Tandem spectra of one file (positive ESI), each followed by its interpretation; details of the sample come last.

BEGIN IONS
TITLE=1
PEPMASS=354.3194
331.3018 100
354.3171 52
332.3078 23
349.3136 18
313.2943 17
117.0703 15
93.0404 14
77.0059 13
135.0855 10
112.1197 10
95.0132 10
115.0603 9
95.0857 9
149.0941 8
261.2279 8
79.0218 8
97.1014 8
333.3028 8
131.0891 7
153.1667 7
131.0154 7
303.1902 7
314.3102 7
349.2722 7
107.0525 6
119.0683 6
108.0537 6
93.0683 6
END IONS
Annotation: Fragments with one fitting formula: 117.0703 C9H9+, 97.1014 C7H13+, 95.0857 C7H11+, 95.0132 C5H3O2+. No formula scored well. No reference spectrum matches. Elutes at 349 s.

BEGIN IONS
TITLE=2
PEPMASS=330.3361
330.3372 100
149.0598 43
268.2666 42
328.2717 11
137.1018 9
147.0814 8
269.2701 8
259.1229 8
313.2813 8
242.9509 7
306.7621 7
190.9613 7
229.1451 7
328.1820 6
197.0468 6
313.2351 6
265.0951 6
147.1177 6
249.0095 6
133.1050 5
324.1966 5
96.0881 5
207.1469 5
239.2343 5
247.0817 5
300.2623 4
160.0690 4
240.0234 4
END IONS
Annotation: Tentative composition C20H44NO2+. A better scan would help confirm this. Elutes at 351 s.

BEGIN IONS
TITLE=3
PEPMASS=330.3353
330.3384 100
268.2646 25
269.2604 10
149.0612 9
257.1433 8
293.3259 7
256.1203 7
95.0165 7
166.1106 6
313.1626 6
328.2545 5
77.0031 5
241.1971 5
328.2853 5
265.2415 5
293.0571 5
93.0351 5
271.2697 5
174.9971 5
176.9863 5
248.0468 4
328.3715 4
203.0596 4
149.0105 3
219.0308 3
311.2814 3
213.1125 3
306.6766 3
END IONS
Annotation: Tentative composition C20H44NO2+. A better scan would help confirm this. Elutes at 353 s.

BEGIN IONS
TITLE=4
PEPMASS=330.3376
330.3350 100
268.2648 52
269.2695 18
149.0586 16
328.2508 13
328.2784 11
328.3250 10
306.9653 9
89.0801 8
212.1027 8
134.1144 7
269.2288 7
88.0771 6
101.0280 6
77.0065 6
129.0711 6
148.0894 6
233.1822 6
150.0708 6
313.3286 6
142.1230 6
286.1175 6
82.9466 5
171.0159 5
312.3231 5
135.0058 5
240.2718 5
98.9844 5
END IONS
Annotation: Tentative composition C20H44NO2+. Elutes at 354 s.

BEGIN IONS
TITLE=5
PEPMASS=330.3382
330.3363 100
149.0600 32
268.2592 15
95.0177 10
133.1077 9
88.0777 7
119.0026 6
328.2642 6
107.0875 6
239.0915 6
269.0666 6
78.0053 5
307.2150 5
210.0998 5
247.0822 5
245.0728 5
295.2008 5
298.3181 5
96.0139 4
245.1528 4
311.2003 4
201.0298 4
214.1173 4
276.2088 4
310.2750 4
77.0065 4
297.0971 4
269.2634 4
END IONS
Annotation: Tentative composition C20H44NO2+. A better scan would help confirm this. Elutes at 356 s.

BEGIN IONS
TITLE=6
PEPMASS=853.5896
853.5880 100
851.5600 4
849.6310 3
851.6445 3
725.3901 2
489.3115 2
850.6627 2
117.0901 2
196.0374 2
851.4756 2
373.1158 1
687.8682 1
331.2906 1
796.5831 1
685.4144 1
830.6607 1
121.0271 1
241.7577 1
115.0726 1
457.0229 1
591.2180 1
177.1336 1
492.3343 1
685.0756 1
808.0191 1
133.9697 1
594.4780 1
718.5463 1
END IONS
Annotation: Ion formula C42H86NaO15+; adduct and structure open. This ion alone may not settle the call. Elutes at 358 s.

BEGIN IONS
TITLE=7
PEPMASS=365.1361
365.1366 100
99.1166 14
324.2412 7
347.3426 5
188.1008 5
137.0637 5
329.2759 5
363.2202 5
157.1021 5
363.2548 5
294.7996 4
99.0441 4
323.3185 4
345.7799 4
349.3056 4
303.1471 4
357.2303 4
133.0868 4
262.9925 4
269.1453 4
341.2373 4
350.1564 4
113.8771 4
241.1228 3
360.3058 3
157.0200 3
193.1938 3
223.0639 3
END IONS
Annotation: Fragments with one fitting formula: 157.1021 C12H13+, 99.1166 C7H15+. No formula scored well. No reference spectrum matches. Elutes at 358 s.

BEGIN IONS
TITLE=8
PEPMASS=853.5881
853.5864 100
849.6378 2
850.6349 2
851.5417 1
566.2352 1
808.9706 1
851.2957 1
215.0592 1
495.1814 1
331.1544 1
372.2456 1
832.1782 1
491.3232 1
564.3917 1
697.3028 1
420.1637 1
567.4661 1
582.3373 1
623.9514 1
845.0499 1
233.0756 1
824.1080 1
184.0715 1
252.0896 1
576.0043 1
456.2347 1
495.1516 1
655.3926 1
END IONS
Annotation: Ion formula C42H86NaO15+; adduct and structure open. This ion alone may not settle the call. Elutes at 359 s.

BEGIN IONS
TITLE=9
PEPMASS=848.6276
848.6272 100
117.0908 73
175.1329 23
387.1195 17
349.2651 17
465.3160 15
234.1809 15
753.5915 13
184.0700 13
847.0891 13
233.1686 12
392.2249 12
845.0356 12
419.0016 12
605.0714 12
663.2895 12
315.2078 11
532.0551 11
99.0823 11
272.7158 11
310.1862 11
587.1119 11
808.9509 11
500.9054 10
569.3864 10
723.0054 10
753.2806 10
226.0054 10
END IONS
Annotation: Tentative composition C42H90NO15+. This ion alone may not settle the call. Elutes at 359 s.

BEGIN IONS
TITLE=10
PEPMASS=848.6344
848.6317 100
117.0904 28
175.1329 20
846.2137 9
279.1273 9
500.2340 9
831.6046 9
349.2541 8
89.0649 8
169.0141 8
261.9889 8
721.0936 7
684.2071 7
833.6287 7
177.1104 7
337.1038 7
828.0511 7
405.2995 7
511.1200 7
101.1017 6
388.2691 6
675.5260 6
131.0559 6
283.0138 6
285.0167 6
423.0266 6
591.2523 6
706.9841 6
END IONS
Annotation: Tentative composition C42H90NO15+. This ion alone may not settle the call. Elutes at 360 s.

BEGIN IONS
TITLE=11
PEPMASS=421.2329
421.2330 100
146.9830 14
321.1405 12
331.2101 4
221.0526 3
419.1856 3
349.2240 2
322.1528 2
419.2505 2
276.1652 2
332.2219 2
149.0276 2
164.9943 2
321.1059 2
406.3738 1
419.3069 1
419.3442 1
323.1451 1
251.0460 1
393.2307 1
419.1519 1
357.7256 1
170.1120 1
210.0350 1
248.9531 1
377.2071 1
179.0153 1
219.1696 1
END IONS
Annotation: [M+Na]+ of C18H39O7P; best candidate, uncertain: Tri(butoxyethyl)phosphate, CCCCOCCOP(=O)(OCCOCCCC)OCCOCCCC. Elutes at 361 s.

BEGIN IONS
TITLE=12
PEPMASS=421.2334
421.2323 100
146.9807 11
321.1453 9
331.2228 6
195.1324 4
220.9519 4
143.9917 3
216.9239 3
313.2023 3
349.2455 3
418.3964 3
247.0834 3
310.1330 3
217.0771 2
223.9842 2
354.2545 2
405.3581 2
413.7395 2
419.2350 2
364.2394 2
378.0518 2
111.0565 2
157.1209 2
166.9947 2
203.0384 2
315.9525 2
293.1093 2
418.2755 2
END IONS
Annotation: Tentative composition C18H39NaO7P+. A better scan would help confirm this. Elutes at 361 s.

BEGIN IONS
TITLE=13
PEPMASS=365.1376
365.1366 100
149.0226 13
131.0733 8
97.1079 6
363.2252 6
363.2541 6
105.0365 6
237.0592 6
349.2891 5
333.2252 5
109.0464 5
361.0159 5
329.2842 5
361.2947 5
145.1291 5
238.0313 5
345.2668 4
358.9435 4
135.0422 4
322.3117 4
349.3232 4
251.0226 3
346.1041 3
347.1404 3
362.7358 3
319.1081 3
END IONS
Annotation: Ion formula C20H22NaO5+; adduct and structure open. This ion alone may not settle the call. Elutes at 362 s.

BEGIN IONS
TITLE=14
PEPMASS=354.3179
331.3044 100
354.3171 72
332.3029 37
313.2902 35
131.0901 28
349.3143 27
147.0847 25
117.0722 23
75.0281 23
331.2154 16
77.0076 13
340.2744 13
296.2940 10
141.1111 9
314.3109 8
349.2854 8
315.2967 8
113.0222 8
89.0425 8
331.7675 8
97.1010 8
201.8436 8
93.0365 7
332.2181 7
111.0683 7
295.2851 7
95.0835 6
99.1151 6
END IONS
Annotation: Fragments with one fitting formula: 97.1010 C7H13+. No formula scored well. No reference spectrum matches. Elutes at 363 s.

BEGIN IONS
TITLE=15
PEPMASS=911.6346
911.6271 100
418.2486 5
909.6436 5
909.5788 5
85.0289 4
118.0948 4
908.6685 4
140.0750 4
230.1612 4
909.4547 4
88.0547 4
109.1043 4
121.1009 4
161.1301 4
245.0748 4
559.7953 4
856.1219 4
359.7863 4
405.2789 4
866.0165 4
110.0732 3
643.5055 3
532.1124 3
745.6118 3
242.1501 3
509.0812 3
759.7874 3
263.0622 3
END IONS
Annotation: Tentative composition C45H92NaO16+. This ion alone may not settle the call. Elutes at 372 s.

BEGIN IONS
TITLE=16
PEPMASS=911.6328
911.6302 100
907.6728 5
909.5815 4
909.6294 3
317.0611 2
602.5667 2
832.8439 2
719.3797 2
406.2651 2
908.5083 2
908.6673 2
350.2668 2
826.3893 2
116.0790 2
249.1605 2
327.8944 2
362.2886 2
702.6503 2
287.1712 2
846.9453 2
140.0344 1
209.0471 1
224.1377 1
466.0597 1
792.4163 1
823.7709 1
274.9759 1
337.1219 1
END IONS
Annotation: Ion formula C45H92NaO16+; adduct and structure open. This ion alone may not settle the call. Elutes at 372 s.

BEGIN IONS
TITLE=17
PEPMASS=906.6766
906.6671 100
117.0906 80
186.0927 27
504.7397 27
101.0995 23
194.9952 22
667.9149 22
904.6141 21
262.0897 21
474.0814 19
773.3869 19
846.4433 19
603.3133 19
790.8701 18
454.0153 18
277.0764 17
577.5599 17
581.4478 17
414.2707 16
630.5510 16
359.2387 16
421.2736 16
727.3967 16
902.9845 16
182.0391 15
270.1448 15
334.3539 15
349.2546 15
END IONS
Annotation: Tentative composition C45H96NO16+. This ion alone may not settle the call. Elutes at 372 s.

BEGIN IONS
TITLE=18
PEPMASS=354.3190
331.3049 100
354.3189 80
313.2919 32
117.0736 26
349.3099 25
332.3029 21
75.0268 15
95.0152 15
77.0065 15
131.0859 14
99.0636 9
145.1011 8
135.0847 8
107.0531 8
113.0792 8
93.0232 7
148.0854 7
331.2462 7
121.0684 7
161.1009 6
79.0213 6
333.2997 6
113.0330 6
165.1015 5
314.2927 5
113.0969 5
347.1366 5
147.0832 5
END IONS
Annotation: Fragments with one fitting formula: 145.1011 C11H13+, 131.0859 C10H11+, 113.0969 C7H13O+. No formula scored well. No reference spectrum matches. Elutes at 373 s.

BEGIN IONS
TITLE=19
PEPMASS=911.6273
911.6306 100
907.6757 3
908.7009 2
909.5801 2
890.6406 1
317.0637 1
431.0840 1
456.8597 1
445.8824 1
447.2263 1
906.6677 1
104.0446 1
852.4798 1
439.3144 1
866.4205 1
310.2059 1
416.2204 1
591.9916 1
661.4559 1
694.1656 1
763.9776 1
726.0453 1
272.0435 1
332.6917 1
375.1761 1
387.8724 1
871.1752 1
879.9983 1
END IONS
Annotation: Ion formula C45H92NaO16+; adduct and structure open. This ion alone may not settle the call. Elutes at 374 s.

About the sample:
Acquired on: impact
Run type: blank
Method: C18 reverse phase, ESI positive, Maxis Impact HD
Title: Malawi Legume Study
